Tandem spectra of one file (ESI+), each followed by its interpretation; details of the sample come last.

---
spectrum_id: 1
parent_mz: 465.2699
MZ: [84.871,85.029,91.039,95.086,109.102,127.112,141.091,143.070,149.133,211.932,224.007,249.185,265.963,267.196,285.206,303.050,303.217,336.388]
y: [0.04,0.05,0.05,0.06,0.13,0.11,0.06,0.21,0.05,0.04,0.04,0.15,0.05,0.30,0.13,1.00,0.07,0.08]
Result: Ion formula probably C22H41O10+. (p = 0.62). RT 261 s.
Fragment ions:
  m/z 85.029 C4H5O2+
  m/z 91.039 C3H7O3+
  m/z 95.086 C7H11+
  m/z 109.102 C8H13+
  m/z 127.112 C8H15O+
  m/z 141.091 C8H13O2+
  m/z 143.070 C7H11O3+
  m/z 149.133 C11H17+
  m/z 249.185 C16H25O2+
  m/z 267.196 C16H27O3+
  m/z 285.206 C16H29O4+
  m/z 303.217 C16H31O5+

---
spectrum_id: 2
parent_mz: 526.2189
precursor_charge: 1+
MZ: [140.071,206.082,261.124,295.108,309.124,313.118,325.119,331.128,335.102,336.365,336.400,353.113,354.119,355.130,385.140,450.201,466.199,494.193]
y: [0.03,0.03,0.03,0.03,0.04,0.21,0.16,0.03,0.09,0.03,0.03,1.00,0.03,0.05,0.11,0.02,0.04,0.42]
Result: Ion formula probably C27H32N3O8+. (p = 0.51). RT 262 s.
Fragment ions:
  m/z 309.124 C18H17N2O3+
  m/z 313.118 C17H17N2O4+
  m/z 325.119 C18H17N2O4+
  m/z 335.102 C19H15N2O4+
  m/z 353.113 C19H17N2O5+
  m/z 355.130 C19H19N2O5+
  m/z 385.140 C20H21N2O6+
  m/z 494.193 C26H28N3O7+ (loss of CH4O)

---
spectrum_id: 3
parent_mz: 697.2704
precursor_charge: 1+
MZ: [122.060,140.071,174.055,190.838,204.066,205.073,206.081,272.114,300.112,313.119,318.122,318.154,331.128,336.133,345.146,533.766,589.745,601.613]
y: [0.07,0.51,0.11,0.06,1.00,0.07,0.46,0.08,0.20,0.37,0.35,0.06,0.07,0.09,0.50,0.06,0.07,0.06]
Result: Ion formula probably C31H46NaO16+. This ion alone may not settle the call. Some main peaks are unassigned, so the spectrum may be mixed. RT 270 s.

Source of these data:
Species named by the depositors: Viridiplantae
Mass spectrometer: Orbitrap Fusion
Study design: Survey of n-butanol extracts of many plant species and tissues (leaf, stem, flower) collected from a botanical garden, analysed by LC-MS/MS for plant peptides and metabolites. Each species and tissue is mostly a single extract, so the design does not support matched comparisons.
Sample: setting: botanical garden, adult live plants
Dataset: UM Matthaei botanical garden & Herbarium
Tags: Plant peptides
